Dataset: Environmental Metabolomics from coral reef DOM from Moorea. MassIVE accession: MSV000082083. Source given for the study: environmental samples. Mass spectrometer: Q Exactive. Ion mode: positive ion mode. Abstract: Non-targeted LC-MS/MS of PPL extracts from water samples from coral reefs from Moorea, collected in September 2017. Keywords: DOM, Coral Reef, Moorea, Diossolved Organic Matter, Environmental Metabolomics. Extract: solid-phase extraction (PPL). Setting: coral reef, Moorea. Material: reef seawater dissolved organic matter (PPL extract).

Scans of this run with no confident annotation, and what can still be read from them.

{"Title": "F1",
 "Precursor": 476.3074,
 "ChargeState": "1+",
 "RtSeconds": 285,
 "data": [[87.044, 100, "C4H7O2+"], [89.060, 21, "C4H9O2+ from *CCOCCO"], [95.049, 5, "C6H7O+"], [113.060, 17, "C6H9O2+"], [117.091, 3], [131.071, 16, "C6H11O3+"], [133.086, 13, "C6H13O3+ from *CCOCCOCCO"], [157.086, 4, "C8H13O3+"], [175.097, 5, "C8H15O4+"], [177.113, 4, "C8H17O4+ from *CCOCCOCCOCCO"], [201.112, 3], [219.123, 7, "C10H19O5+"], [395.228, 4, "C18H35O9+ (C2H11NO2 lost)"]]}
Annotation: [M+NH4]+ of C20H42O11, probably decaethylene glycol, OCCOCCOCCOCCOCCOCCOCCOCCOCCOCCO. Likely class: Organooxygen compounds.
Structure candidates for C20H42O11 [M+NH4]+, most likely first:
  decaethylene glycol, OCCOCCOCCOCCOCCOCCOCCOCCOCCOCCO (73%)
  COC(COCCOCCOCCOCCOCCOCCOCCOCCO)OC (3%)
  not listed (24%)

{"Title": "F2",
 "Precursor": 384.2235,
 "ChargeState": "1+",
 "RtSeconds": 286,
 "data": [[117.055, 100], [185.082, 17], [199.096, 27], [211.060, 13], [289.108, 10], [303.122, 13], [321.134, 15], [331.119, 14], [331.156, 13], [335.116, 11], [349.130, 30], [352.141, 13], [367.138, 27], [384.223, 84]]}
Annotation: Tentative composition C16H34NO9+. This scan alone may not settle the call.

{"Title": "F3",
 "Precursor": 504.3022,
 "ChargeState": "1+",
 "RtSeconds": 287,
 "data": [[87.044, 4], [89.060, 34, "C4H9O2+ from *CCOCCO"], [117.055, 100, "C5H9O3+"], [133.086, 26, "C6H13O3+ from *CCOCCOCCO"], [161.081, 12, "C7H13O4+"], [177.113, 8, "C8H17O4+ from *CCOCCOCCOCCO"], [487.276, 4]]}
Annotation: [M+NH4]+ of C21H42O12, probably COC(=O)COCCOCCOCCOCCOCCOCCOCCOCCOCCO. Likely class: Carboxylic acids and derivatives.
Structure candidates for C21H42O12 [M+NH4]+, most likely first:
  COC(=O)COCCOCCOCCOCCOCCOCCOCCOCCOCCO (78%)
  not listed (22%)

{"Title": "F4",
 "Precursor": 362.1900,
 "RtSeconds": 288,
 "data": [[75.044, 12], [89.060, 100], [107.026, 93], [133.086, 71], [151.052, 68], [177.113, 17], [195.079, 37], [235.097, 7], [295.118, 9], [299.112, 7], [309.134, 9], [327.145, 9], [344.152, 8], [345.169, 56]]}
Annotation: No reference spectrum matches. No confident formula. Fragments with one fitting formula: 133.086 C6H13O3+, 89.060 C4H9O2+, 75.044 C3H7O2+.

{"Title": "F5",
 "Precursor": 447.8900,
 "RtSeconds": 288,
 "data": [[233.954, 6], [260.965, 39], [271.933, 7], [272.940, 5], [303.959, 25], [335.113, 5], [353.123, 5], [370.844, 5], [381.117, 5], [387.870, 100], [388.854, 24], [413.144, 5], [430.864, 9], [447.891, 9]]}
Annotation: Likely inorganic or metal-containing ion.

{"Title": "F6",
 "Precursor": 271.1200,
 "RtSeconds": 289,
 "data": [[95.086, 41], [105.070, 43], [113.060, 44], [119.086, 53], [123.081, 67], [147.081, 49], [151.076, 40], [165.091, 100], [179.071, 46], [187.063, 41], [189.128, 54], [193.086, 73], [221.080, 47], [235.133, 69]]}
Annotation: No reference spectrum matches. No confident formula. Fragments with one fitting formula: 165.091 C10H13O2+, 123.081 C8H11O+, 119.086 C9H11+, 113.060 C6H9O2+, 105.070 C8H9+, 95.086 C7H11+.

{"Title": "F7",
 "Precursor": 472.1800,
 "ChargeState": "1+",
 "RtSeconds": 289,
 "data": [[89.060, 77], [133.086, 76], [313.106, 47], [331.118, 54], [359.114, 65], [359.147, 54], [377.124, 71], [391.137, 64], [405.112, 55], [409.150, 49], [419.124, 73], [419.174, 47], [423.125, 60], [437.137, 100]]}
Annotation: Ion C21H30NO11+, likely [M+NH4]+ of C21H26O11; structure open.

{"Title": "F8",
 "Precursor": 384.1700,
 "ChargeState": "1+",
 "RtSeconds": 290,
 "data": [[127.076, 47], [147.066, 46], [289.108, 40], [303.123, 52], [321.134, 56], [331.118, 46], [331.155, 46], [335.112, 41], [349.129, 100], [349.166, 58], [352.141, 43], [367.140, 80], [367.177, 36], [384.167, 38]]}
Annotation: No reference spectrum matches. No confident formula. Fragments with one fitting formula: 147.066 C6H11O4+, 127.076 C7H11O2+.

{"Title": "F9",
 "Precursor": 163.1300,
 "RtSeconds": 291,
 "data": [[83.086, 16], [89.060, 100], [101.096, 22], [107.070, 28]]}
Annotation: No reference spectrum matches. No confident formula. Fragments with one fitting formula: 89.060 C4H9O2+.

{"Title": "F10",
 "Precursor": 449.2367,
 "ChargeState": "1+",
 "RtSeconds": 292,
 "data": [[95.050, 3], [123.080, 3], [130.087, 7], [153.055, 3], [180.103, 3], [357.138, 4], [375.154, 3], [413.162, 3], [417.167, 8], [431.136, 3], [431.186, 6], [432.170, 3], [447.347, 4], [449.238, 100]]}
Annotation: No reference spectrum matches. No confident formula. Fragments with one fitting formula: 153.055 C8H9O3+, 130.087 C6H12NO2+, 123.080 C8H11O+, 95.050 C6H7O+.

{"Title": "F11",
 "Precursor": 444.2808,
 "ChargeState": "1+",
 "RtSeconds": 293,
 "data": [[89.060, 12, "C4H9O2+"], [117.055, 100, "C5H9O3+"], [129.055, 11, "C6H9O3+"], [133.086, 9, "C6H13O3+"], [161.081, 11, "C7H13O4+"], [303.123, 7], [331.118, 11], [345.134, 10], [349.129, 13], [363.145, 11], [377.123, 11], [391.136, 12], [395.135, 9], [409.149, 21]]}
Annotation: Ion C19H42NO10+, likely [M+NH4]+ of C19H38O10; structure open. This scan alone may not settle the call.

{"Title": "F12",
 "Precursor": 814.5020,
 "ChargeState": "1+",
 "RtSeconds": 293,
 "data": [[86.096, 5], [87.044, 15, "C4H7O2+"], [89.060, 100, "C4H9O2+"], [101.060, 14, "C5H9O2+"], [107.049, 4, "C7H7O+"], [133.086, 91, "C6H13O3+"], [177.112, 20, "C8H17O4+"], [183.994, 4], [189.112, 4, "C9H17O4+"], [229.086, 4, "C14H13O3+"], [335.789, 4], [342.915, 4], [389.906, 4], [573.747, 5]]}
Annotation: Ion C35H76NO19+, likely [M+NH4]+ of C35H72O19; structure open.
Structure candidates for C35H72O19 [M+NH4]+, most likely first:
  OCCOCCOCCOCCOCCOCCOCCOCCOCCOCCOCCOCCOCCOCCOCCOCCOCC(O)CO (in silico) (8%)
  OCCOCCOCCOCCOCC(COCCOCCOCCO)(COCCOCCOCCOCCO)COCCOCCOCCOCCO (5%)
  not listed (87%)

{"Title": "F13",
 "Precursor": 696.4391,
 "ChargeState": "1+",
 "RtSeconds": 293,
 "data": [[87.044, 17, "C4H7O2+"], [89.060, 100, "C4H9O2+ from *CCOCCO"], [131.070, 6, "C6H11O3+"], [133.086, 68, "C6H13O3+ from *CCOCCOCCO"], [177.113, 18, "C8H17O4+ from *CCOCCOCCOCCO"], [221.139, 3]]}
Annotation: [M+NH4]+ of C30H62O16, probably HO-PEG15-OH, OCCOCCOCCOCCOCCOCCOCCOCCOCCOCCOCCOCCOCCOCCOCCO. Likely class: Organooxygen compounds.
Structure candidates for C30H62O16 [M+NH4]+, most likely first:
  HO-PEG15-OH, OCCOCCOCCOCCOCCOCCOCCOCCOCCOCCOCCOCCOCCOCCOCCO (89%)
  not listed (11%)

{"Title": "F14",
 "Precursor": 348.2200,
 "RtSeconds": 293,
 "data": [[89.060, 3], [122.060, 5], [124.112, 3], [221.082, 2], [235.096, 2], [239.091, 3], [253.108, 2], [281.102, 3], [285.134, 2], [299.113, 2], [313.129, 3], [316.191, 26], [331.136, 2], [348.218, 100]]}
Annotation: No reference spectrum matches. No confident formula. Fragments with one fitting formula: 124.112 C8H14N+, 122.060 C7H8NO+, 89.060 C4H9O2+.

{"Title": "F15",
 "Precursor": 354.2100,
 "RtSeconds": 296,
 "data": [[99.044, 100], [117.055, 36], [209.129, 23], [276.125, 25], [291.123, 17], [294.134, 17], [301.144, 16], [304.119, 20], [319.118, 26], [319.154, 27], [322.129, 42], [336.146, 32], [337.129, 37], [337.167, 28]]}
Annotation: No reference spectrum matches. No confident formula. Fragments with one fitting formula: 117.055 C5H9O3+, 99.044 C5H7O2+.

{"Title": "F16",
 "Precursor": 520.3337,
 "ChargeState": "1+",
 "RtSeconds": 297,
 "data": [[86.097, 12], [87.044, 100, "C4H7O2+"], [89.060, 39, "C4H9O2+ from *CCOCCO"], [95.049, 15, "C6H7O+"], [97.065, 14, "C6H9O+"], [109.065, 12, "C7H9O+"], [113.060, 23, "C6H9O2+"], [125.060, 12, "C7H9O2+"], [131.070, 12, "C6H11O3+"], [133.086, 28, "C6H13O3+ from *CCOCCOCCO"], [163.076, 10, "C10H11O2+"], [389.123, 11], [447.347, 14], [453.142, 13]]}
Annotation: [M+NH4]+ of C22H46O12, probably undecaethylene glycol, OCCOCCOCCOCCOCCOCCOCCOCCOCCOCCOCCO. Likely class: Organooxygen compounds.
Structure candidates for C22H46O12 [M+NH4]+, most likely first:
  undecaethylene glycol, OCCOCCOCCOCCOCCOCCOCCOCCOCCOCCOCCO (85%)
  not listed (15%)

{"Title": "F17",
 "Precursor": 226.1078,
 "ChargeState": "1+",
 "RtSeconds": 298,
 "data": [[124.076, 3], [152.071, 60, "C8H10NO2+ (C3H6O2 lost)"], [166.086, 14, "C9H12NO2+ (C2H4O2 lost)"], [194.046, 4], [194.081, 100, "C10H12NO3+ (CH4O lost)"], [198.113, 6, "C10H16NO3+ (CO lost)"], [226.107, 8, "C11H16NO4+ precursor"]]}
Annotation: Ion C11H16NO4+, likely [M+H]+ of C11H15NO4; structure open.

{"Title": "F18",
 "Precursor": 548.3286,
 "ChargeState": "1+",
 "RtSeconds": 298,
 "data": [[87.044, 4, "C4H7O2+"], [89.060, 37, "C4H9O2+ from *CCOCCO"], [117.055, 100, "C5H9O3+"], [133.086, 26, "C6H13O3+ from *CCOCCOCCO"], [161.081, 12, "C7H13O4+"], [177.113, 8, "C8H17O4+ from *CCOCCOCCOCCO"]]}
Annotation: [M+NH4]+ of C23H46O13, probably COC(=O)COCCOCCOCCOCCOCCOCCOCCOCCOCCOCCO. Likely class: Carboxylic acids and derivatives.
Structure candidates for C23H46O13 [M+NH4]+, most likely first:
  COC(=O)COCCOCCOCCOCCOCCOCCOCCOCCOCCOCCO (73%)
  O=C(O)CCOCCOCCOCCOCCOCCOCCOCCOCCOCCOCCO (4%)
  not listed (23%)

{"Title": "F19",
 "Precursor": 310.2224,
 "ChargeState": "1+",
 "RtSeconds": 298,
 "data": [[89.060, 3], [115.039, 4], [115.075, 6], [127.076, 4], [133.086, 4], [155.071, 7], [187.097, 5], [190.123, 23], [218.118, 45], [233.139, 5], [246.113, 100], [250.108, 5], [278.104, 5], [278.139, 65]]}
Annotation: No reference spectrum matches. No confident formula.

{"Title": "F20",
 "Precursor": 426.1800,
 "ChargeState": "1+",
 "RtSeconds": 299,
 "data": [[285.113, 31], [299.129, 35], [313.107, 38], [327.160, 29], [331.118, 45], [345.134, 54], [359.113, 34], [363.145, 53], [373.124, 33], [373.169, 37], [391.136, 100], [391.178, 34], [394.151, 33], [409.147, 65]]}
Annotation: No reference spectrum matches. No confident formula.

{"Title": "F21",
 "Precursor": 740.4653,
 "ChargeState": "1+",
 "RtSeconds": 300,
 "data": [[87.044, 19, "C4H7O2+"], [89.060, 100, "C4H9O2+ from *CCOCCO"], [131.070, 5, "C6H11O3+"], [133.086, 66, "C6H13O3+ from *CCOCCOCCO"], [177.112, 17, "C8H17O4+ from *CCOCCOCCOCCO"], [230.979, 7], [258.974, 6], [276.984, 23], [277.988, 4]]}
Annotation: [M+NH4]+ of C32H66O17, probably HO-PEG16-OH, OCCOCCOCCOCCOCCOCCOCCOCCOCCOCCOCCOCCOCCOCCOCCOCCO. Likely class: Organooxygen compounds.
Structure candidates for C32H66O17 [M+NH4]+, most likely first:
  HO-PEG16-OH, OCCOCCOCCOCCOCCOCCOCCOCCOCCOCCOCCOCCOCCOCCOCCOCCO (82%)
  not listed (18%)

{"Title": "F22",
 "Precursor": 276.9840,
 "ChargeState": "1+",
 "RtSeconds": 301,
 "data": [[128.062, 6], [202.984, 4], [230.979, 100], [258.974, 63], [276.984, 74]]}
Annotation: Likely inorganic or metal-containing ion.

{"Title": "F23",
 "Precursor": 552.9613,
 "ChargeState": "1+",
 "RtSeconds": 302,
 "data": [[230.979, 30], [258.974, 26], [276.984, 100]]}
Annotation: Likely inorganic or metal-containing ion.

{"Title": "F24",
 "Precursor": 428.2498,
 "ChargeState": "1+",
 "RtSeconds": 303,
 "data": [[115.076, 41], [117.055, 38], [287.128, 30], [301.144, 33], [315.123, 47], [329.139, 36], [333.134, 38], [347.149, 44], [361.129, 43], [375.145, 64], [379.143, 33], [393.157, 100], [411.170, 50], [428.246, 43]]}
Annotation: Ion C18H38NO10+, likely [M+NH4]+ of C18H34O10; structure open. Some main peaks are unassigned, so the spectrum may be mixed.

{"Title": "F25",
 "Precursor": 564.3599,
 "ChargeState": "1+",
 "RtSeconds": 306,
 "data": [[87.044, 100, "C4H7O2+"], [89.060, 37, "C4H9O2+ from *CCOCCO"], [95.049, 7, "C6H7O+"], [113.060, 26, "C6H9O2+"], [117.091, 5, "C6H13O2+"], [131.070, 14, "C6H11O3+"], [133.086, 21, "C6H13O3+ from *CCOCCOCCO"], [157.087, 6, "C8H13O3+"], [175.097, 5, "C8H15O4+"], [177.113, 6, "C8H17O4+ from *CCOCCOCCOCCO"], [447.349, 5]]}
Annotation: [M+NH4]+ of C24H50O13, probably dodecaethylene glycol, OCCOCCOCCOCCOCCOCCOCCOCCOCCOCCOCCOCCO. Likely class: Organooxygen compounds.
Structure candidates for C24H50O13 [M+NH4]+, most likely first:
  dodecaethylene glycol, OCCOCCOCCOCCOCCOCCOCCOCCOCCOCCOCCOCCO (86%)
  not listed (14%)

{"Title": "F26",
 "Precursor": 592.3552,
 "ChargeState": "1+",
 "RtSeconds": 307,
 "data": [[87.044, 6, "C4H7O2+"], [89.060, 38, "C4H9O2+ from *CCOCCO"], [117.055, 100, "C5H9O3+"], [133.086, 28, "C6H13O3+ from *CCOCCOCCO"], [161.081, 11, "C7H13O4+"], [177.113, 7, "C8H17O4+ from *CCOCCOCCOCCO"]]}
Annotation: [M+NH4]+ of C25H50O14, probably COC(=O)COCCOCCOCCOCCOCCOCCOCCOCCOCCOCCOCCO. Likely class: Carboxylic acids and derivatives.
Structure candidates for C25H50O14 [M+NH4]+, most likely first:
  COC(=O)COCCOCCOCCOCCOCCOCCOCCOCCOCCOCCOCCO (74%)
  not listed (26%)

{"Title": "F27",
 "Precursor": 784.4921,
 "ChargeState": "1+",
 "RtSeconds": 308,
 "data": [[84.081, 5], [85.065, 4, "C5H9O+"], [86.097, 5], [87.044, 23, "C4H7O2+"], [89.060, 100, "C4H9O2+ from *CCOCCO"], [121.065, 5, "C8H9O+"], [131.070, 6, "C6H11O3+"], [133.086, 63, "C6H13O3+ from *CCOCCOCCO"], [160.915, 5], [177.113, 16, "C8H17O4+ from *CCOCCOCCOCCO"], [221.042, 4], [333.174, 4], [335.148, 4], [601.019, 5]]}
Annotation: [M+NH4]+ of C34H70O18, probably HO-PEG17-OH, OCCOCCOCCOCCOCCOCCOCCOCCOCCOCCOCCOCCOCCOCCOCCOCCOCCO. Likely class: Organooxygen compounds.
Structure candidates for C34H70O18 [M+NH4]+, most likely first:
  HO-PEG17-OH, OCCOCCOCCOCCOCCOCCOCCOCCOCCOCCOCCOCCOCCOCCOCCOCCOCCO (85%)
  not listed (15%)

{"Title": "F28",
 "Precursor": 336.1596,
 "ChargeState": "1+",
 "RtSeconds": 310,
 "data": [[107.049, 100, "C7H7O+"], [124.076, 32, "C7H10NO+"], [230.118, 19, "C14H16NO2+"], [287.139, 3], [336.158, 5, "C21H22NO3+ precursor"]]}
Annotation: Tentatively 2-[[bis[(2-hydroxyphenyl)methyl]amino]methyl]phenol, Oc1ccccc1CN(Cc1ccccc1O)Cc1ccccc1O or a related isomer (C21H21NO3, [M+H]+).
Structure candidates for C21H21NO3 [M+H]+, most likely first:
  2-[[bis[(2-hydroxyphenyl)methyl]amino]methyl]phenol, Oc1ccccc1CN(Cc1ccccc1O)Cc1ccccc1O (29%)
  not listed (71%)

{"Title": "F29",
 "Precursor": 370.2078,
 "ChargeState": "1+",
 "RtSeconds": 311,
 "data": [[87.044, 26, "C4H7O2+"], [99.044, 100, "C5H7O2+"], [117.055, 73, "C5H9O3+"], [131.070, 14, "C6H11O3+"], [161.081, 5, "C7H13O4+"]]}
Annotation: Tentatively COC(=O)CCOCCOCCOCCOCCOCCC(=O)O or a related isomer (C15H28O9, [M+NH4]+). Likely class: Carboxylic acids and derivatives.
Structure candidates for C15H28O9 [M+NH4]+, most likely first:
  COC(=O)CCOCCOCCOCCOCCOCCC(=O)O (36%)
  COC(=O)CCOCCOCCOCCOCCOCC(=O)OC (16%)
  not listed (48%)
